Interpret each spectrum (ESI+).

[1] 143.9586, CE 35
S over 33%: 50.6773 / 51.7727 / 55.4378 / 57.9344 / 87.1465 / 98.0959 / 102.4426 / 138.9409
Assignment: Reads as inorganic or metal-containing ion. A better scan would help confirm this. (p = 0.78). RT = 458 s

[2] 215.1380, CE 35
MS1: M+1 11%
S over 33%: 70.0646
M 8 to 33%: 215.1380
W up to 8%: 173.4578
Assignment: Ion formula probably C10H19N2O3+. Class: Carboxylic acids and derivatives. (p = 0.82). RT = 454 s.
Peaks: 70.0646 C4H8N+; 215.1380 precursor

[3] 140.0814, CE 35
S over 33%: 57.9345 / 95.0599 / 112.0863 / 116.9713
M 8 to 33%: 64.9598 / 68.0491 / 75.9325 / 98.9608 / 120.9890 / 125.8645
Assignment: Ion formula probably C6H10N3O+. A better scan would help confirm this. Some main peaks are unassigned, so the spectrum may be mixed. The spectrum may be mixed. RT = 460 s

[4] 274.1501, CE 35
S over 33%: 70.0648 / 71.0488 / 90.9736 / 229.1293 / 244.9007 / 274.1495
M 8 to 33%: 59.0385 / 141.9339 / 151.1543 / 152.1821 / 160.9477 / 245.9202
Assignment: The ion is C10H20N5O4+. A better scan would help confirm this. RT = 454 s

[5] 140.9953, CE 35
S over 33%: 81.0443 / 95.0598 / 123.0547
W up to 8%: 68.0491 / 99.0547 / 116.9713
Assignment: Reads as inorganic or metal-containing ion. A better scan would help confirm this. (p = 0.78) The spectrum may be mixed. RT = 458 s

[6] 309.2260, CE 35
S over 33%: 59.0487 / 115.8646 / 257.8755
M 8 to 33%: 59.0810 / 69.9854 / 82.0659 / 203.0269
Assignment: Tentatively PPG (5), CC(O)COC(C)COC(C)COC(C)COC(C)CO (C15H32O6, [M+H]+). Some main peaks are unassigned, so the spectrum may be mixed. RT = 454 s

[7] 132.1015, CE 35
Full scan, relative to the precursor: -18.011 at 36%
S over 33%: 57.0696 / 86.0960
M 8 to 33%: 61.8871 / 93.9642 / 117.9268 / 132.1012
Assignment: Likely formula C6H13NO2 ([M+H]+, ion C6H14NO2+). Class: Carboxylic acids and derivatives. (p = 0.89). RT = 456 s.
Peaks: 57.0696 C4H9+; 86.0960 C5H12N+; 132.1012 precursor
Possible structures for C6H13NO2 [M+H]+ (probability): 2-(butylamino)acetic acid, CCCCNCC(=O)O 0.40; butylaminomethyl formate, CCCCNCOC=O 0.03; not listed 0.57

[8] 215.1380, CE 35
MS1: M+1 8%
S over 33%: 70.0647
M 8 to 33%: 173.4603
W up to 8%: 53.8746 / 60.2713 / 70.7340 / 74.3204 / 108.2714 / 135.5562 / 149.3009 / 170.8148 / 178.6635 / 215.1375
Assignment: The ion is C10H19N2O3+. A better scan would help confirm this. (p = 0.93). RT = 457 s.
Peaks: 70.0647 C4H8N+; 215.1375 precursor

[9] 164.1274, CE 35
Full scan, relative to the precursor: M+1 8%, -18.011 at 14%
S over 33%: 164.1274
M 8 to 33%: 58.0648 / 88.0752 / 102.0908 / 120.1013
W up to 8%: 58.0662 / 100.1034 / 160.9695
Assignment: [M]+ of C7H18NO3, probably tris(2-hydroxyethyl)-methylazanium, C[N+](CCO)(CCO)CCO. Class: Organonitrogen compounds. (p = 0.74). RT = 457 s.
Peaks: 58.0648 C3H8N+; 88.0752 C4H10NO+; 102.0908 C5H12NO+; 120.1013 C5H14NO2+; 164.1274 precursor
Possible structures for C7H18NO3 [M]+ (probability): tris(2-hydroxyethyl)-methylazanium, C[N+](CCO)(CCO)CCO 0.74; not listed 0.26

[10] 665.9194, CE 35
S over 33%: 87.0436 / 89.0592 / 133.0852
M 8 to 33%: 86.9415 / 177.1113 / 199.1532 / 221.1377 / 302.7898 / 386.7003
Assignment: Formula: undetermined. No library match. The spectrum may be mixed. RT = 451 s

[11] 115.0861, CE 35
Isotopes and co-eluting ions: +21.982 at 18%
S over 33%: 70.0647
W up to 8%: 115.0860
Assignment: Likely formula C5H10N2O ([M+H]+, ion C5H11N2O+). Class: Carboxylic acids and derivatives. (p = 0.78). RT = 459 s.
Peaks: 70.0647 C4H8N+; 115.0860 precursor
Possible structures for C5H10N2O [M+H]+ (probability): prolinamide, NC(=O)C1CCCN1 0.28; not listed 0.72

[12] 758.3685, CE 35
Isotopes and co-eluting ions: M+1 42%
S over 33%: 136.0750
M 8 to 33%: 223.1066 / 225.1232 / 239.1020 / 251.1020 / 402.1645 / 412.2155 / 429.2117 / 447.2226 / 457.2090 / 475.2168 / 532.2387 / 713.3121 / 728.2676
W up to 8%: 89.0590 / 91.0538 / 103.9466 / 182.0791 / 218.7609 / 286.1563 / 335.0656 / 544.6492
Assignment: Formula: undetermined. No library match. RT = 455 s

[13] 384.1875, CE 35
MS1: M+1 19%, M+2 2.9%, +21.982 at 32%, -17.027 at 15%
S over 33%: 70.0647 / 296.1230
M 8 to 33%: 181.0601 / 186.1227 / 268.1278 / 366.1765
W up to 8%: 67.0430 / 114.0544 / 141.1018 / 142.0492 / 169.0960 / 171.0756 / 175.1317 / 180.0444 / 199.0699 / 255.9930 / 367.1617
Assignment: Likely formula C16H25N5O6 ([M+H]+, ion C16H26N5O6+). (p = 0.82). RT = 461 s.
Peaks: 70.0647 C4H8N+; 114.0544 C5H8NO2+; 141.1018 C7H13N2O+; 142.0492 C6H8NO3+; 169.0960 C8H13N2O2+; 171.0756 C7H11N2O3+; 175.1317 C9H19O3+; 181.0601 C8H9N2O3+; 186.1227 C8H16N3O2+; 268.1278 C12H18N3O4+; 296.1230 C13H18N3O5+; 366.1765 C16H24N5O5+
Possible structures for C16H25N5O6 [M+H]+ (probability): CC(NC(=O)C1CCCN1C(=O)CNC(=O)C1CC(O)CN1C=O)C(N)=O (in silico) 0.19; not listed 0.81

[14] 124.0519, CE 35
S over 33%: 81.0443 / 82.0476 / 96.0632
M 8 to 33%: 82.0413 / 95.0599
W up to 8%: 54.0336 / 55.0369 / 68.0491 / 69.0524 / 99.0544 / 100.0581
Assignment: Formula: undetermined. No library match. The spectrum may be mixed. RT = 452 s

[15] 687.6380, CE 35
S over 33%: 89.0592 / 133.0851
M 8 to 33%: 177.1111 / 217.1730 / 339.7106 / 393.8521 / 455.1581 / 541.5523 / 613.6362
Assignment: Mass differences fit C2H2O3 to 613.6362. Formula: undetermined. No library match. RT = 455 s

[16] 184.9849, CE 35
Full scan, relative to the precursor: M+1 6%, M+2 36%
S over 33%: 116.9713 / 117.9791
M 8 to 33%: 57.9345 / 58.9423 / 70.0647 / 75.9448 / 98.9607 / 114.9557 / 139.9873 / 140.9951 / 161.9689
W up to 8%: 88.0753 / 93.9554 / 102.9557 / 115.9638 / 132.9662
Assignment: Reads as inorganic or metal-containing ion. (p = 0.80). RT = 461 s

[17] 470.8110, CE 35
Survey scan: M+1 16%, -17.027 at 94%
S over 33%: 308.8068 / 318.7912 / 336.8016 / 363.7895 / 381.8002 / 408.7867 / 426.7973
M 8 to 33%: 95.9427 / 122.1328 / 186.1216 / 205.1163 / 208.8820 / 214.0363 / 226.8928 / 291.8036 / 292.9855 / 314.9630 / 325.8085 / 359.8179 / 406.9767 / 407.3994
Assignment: Reads as inorganic or metal-containing ion. (p = 0.80). RT = 452 s

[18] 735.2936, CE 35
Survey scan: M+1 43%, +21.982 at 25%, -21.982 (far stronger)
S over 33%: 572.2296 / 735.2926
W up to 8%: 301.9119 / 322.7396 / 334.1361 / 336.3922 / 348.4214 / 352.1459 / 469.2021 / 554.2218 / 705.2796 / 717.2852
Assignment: Ion formula probably C34H44N6NaO11+. (p = 0.66). RT = 457 s.
Peaks: 334.1361 C14H21N3NaO5+; 352.1459 C14H23N3NaO6+; 572.2296 C25H35N5NaO9+; 705.2796 C33H42N6NaO10+; 735.2926 precursor

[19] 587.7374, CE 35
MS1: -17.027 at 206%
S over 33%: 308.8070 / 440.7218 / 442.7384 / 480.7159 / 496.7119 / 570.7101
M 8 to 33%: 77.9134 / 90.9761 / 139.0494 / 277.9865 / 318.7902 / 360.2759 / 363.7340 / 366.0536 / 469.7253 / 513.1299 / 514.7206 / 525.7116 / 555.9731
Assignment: Reads as inorganic or metal-containing ion. (p = 0.80). RT = 458 s

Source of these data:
Source: Homo sapiens
Acquired on: Obitrap ID-X Tribrid
Study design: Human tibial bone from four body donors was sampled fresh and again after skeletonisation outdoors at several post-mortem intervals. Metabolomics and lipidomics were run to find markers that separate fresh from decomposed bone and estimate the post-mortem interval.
Sample metadata: time: 872 days post-mortem; decomposition stage: Skeletonised; method: HILIC, positive ESI, metabolomics; material: tibial bone; clinical group: deceased body donor
Title: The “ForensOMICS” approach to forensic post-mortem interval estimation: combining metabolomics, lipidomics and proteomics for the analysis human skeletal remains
